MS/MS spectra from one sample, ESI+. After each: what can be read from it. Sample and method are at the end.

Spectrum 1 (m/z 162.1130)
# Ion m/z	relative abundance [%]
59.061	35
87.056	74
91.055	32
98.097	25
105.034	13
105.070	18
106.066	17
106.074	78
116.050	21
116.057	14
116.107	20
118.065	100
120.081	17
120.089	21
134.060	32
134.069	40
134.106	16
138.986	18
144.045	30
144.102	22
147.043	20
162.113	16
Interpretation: The ion is C7H16NO3+. Much of the strong signal is not assigned to this ion. RT = 3.6 min

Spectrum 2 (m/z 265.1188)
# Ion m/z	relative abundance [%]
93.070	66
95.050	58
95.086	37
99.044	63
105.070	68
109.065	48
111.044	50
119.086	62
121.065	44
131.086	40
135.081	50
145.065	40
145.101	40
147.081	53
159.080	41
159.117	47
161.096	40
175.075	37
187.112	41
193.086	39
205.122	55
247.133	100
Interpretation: The ion is C13H17N2O4+. Likely class: Carboxylic acids and derivatives. A better scan would help confirm this. Confidence 0.98. RT = 3.7 min.
Fragment ions: 193.086 C11H13O3+ loss of C2H4N2O; 175.075 C11H11O2+ loss of C2H6N2O2; 161.096 C11H13O+; 159.117 C12H15+; 159.080 C11H11O+; 147.081 C10H11O+; 145.101 C11H13+; 145.065 C10H9O+; 135.081 C9H11O+; 131.086 C10H11+; 121.065 C8H9O+; 119.086 C9H11+; 111.044 C6H7O2+; 109.065 C7H9O+; 105.070 C8H9+; 99.044 C5H7O2+; 95.086 C7H11+; 95.050 C6H7O+; 93.070 C7H9+

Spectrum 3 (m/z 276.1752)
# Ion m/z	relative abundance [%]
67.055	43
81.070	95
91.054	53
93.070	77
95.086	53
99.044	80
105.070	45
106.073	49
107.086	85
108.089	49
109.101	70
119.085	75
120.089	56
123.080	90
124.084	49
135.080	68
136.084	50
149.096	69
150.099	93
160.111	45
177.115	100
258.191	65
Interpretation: Ion formula probably C20H22N+. This spectrum alone may not be enough to confirm it. RT = 3.8 min

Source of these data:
Source given for the study: chemicals
Instrument: Q Exactive Plus
Dose: 10 uM
Time: 45 min
Setting: Bench surface
Material: phenylacetyl L-glutamine
Study: Swabbing Project Massive Documents data
Accession: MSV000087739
